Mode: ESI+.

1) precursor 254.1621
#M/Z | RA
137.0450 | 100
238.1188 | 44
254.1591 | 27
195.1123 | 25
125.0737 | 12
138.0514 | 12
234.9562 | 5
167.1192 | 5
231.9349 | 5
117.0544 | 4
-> Ion C11H20N5O2+, likely [M+H]+ of C11H19N5O2; structure open. Class: Carboxylic acids and derivatives. This scan alone may not settle the call. Confidence 0.86. Observed at 1.4 min.
Peaks: m/z 137.0450 C5H5N4O+; m/z 195.1123 C10H15N2O2+; m/z 254.1591 precursor
Ranked candidates for C11H19N5O2 [M+H]+: Verpacamide A, NC(N)=NCCCC1NC(=O)C2CCCN2C1=O: 0.41; something else: 0.59

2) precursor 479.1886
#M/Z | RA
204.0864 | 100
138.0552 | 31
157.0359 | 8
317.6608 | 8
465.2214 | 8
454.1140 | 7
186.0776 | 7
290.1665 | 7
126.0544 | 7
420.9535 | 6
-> Composition C19H31N2O12+; not identified further. Class: Organooxygen compounds. This scan alone may not settle the call. Confidence 0.92. Observed at 1.8 min.
Peaks: m/z 126.0544 C6H8NO2+; m/z 138.0552 C7H8NO2+; m/z 204.0864 C8H14NO5+
Ranked candidates for C19H32N2O13 [M+H-H2O]+: (NAG)(NAM)-None, CC(=O)NC1C(OC2C(CO)OC(O)C(NC(C)=O)C2OC(C)C(=O)O)OC(CO)C(O)C1O: 0.42; beta-MurNAc-(1->4)-GlcpNAc, CC(=O)NC1C(O)OC(CO)C(OC2OC(CO)C(O)C(OC(C)C(=O)O)C2NC(C)=O)C1O: 0.03; something else: 0.55

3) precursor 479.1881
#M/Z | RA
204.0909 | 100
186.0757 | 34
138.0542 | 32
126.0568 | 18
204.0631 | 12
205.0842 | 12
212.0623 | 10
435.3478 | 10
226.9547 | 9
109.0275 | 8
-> Best ion formula, uncertain: C19H31N2O12+. Observed at 1.8 min.

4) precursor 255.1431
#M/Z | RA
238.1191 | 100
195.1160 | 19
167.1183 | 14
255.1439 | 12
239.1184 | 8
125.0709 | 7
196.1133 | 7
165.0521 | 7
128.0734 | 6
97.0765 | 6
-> Unassigned. Observed at 1.8 min.

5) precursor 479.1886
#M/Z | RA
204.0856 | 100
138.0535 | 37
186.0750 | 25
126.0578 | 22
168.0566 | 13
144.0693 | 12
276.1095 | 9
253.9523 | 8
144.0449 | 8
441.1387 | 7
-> Best ion formula, uncertain: C19H31N2O12+. Confidence 0.56. Observed at 1.8 min.
Peaks: m/z 144.0449 C9H6NO+; m/z 168.0566 C12H8O+•; m/z 186.0750 C8H12NO4+; m/z 204.0856 C8H14NO5+
Ranked candidates for C19H32N2O13 [M+H-H2O]+: (NAG)(NAM)-None, CC(=O)NC1C(OC2C(CO)OC(O)C(NC(C)=O)C2OC(C)C(=O)O)OC(CO)C(O)C1O: 0.20; something else: 0.80

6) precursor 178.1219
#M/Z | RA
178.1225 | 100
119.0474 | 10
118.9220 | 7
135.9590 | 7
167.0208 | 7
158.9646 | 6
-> Best ion formula, uncertain: C11H16NO+. This scan alone may not settle the call. Observed at 1.9 min.

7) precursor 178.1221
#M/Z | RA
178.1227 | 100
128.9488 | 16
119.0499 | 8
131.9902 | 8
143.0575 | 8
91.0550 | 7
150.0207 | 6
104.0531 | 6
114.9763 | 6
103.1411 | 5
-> Composition C11H16NO+; not identified further. This scan alone may not settle the call. Observed at 1.9 min.

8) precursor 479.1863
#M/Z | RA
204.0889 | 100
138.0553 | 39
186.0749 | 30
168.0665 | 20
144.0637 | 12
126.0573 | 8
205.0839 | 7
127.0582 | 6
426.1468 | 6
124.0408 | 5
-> Composition C19H31N2O12+; not identified further. Class: Organooxygen compounds. This scan alone may not settle the call. Confidence 0.97. Observed at 1.9 min.
Peaks: m/z 138.0553 C7H8NO2+; m/z 204.0889 C11H12N2O2+•
Ranked candidates for C19H32N2O13 [M+H-H2O]+: (NAG)(NAM)-None, CC(=O)NC1C(OC2C(CO)OC(O)C(NC(C)=O)C2OC(C)C(=O)O)OC(CO)C(O)C1O: 0.47; beta-MurNAc-(1->4)-GlcpNAc, CC(=O)NC1C(O)OC(CO)C(OC2OC(CO)C(O)C(OC(C)C(=O)O)C2NC(C)=O)C1O: 0.03; something else: 0.50

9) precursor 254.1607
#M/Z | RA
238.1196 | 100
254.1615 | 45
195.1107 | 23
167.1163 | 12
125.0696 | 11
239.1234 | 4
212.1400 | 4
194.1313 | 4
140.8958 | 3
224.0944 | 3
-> Composition C11H20N5O2+; not identified further. This scan alone may not settle the call. Much of the strong signal is not assigned to this ion. Observed at 1.9 min.

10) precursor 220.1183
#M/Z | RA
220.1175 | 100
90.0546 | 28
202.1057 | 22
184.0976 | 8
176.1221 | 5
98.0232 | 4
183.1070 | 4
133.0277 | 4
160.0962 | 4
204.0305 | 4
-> Composition C9H18NO5+; not identified further. This scan alone may not settle the call. Observed at 1.9 min.

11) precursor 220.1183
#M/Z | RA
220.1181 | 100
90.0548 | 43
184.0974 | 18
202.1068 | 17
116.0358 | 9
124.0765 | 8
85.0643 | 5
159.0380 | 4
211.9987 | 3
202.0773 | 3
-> Likely pantothenic acid, CC(C)(CO)C(O)C(=O)NCCC(=O)O (C9H17NO5, [M+H]+). Class: Organooxygen compounds. Confidence 0.89. Observed at 2.0 min.
Peaks: m/z 85.0643 C5H9O+; m/z 90.0548 C3H8NO2+; m/z 124.0765 C7H10NO+; m/z 184.0974 C9H14NO3+; m/z 202.1068 C9H16NO4+; m/z 220.1181 precursor
Ranked candidates for C9H17NO5 [M+H]+: pantothenic acid, CC(C)(CO)C(O)C(=O)NCCC(=O)O: 0.89; something else: 0.11

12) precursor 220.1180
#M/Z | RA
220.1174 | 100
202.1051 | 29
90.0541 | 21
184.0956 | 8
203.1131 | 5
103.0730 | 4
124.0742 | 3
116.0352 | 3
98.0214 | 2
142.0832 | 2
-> Composition C9H18NO5+; not identified further. This scan alone may not settle the call. Observed at 2.0 min.

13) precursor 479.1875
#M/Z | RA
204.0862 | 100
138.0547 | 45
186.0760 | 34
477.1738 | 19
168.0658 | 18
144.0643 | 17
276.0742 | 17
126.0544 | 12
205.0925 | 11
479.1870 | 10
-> Tentatively (NAG)(NAM)-None, CC(=O)NC1C(OC2C(CO)OC(O)C(NC(C)=O)C2OC(C)C(=O)O)OC(CO)C(O)C1O or a related isomer (C19H32N2O13, [M+H-H2O]+). Class: Organooxygen compounds. Confidence 0.51. Observed at 2.0 min.
Peaks: m/z 126.0544 C6H8NO2+; m/z 138.0547 C7H8NO2+; m/z 168.0658 C8H10NO3+; m/z 186.0760 C8H12NO4+; m/z 204.0862 C8H14NO5+; m/z 479.1870 precursor
Ranked candidates for C19H32N2O13 [M+H-H2O]+: (NAG)(NAM)-None, CC(=O)NC1C(OC2C(CO)OC(O)C(NC(C)=O)C2OC(C)C(=O)O)OC(CO)C(O)C1O: 0.43; beta-MurNAc-(1->4)-GlcpNAc, CC(=O)NC1C(O)OC(CO)C(OC2OC(CO)C(O)C(OC(C)C(=O)O)C2NC(C)=O)C1O: 0.04; something else: 0.53

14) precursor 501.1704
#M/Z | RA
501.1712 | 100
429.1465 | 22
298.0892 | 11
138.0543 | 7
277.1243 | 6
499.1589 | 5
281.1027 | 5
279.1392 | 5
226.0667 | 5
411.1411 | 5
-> Best ion formula, uncertain: C19H30N2NaO12+. Another ion of the same compound would help confirm this. Confidence 0.88. Observed at 2.0 min.
Peaks: m/z 138.0543 C7H8NO2+; m/z 298.0892 C11H17NNaO7+; m/z 429.1465 C16H26N2NaO10+; m/z 501.1712 precursor

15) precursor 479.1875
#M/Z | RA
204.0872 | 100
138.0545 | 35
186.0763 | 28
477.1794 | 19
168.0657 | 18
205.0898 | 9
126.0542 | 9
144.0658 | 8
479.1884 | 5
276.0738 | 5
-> Likely (NAG)(NAM)-None, CC(=O)NC1C(OC2C(CO)OC(O)C(NC(C)=O)C2OC(C)C(=O)O)OC(CO)C(O)C1O or a close isomer (C19H32N2O13, [M+H-H2O]+). Confidence 0.79. Observed at 2.0 min.
Peaks: m/z 126.0542 C6H8NO2+; m/z 138.0545 C7H8NO2+; m/z 144.0658 C6H10NO3+; m/z 168.0657 C8H10NO3+; m/z 186.0763 C8H12NO4+; m/z 204.0872 C8H14NO5+; m/z 479.1884 precursor
Ranked candidates: (NAG)(NAM)-None, CC(=O)NC1C(OC2C(CO)OC(O)C(NC(C)=O)C2OC(C)C(=O)O)OC(CO)C(O)C1O as [M+H-H2O]+: 0.23; (NAG)(anNAM)-None, CC(=O)NC1C(OC2C3COC(O3)C(NC(C)=O)C2OC(C)C(=O)O)OC(CO)C(O)C1O as [M+H]+: 0.07; beta-MurNAc-(1->4)-GlcpNAc, CC(=O)NC1C(O)OC(CO)C(OC2OC(CO)C(O)C(OC(C)C(=O)O)C2NC(C)=O)C1O as [M+H-H2O]+: 0.07; CC(=O)NC1C(OC(=O)C(C)OC2C(O)C(CO)OC(O)C2NC(C)=O)OC(CO)C(O)C1O as [M+H-H2O]+: 0.03; something else: 0.60

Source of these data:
Sample origin: Homo sapiens
MS platform: maXis
Preparation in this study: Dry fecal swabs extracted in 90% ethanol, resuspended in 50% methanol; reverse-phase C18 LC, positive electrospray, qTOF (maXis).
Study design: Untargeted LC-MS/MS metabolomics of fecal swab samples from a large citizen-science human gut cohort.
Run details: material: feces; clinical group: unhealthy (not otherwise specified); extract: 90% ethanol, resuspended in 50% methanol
Title: AmericanGut3K dataset
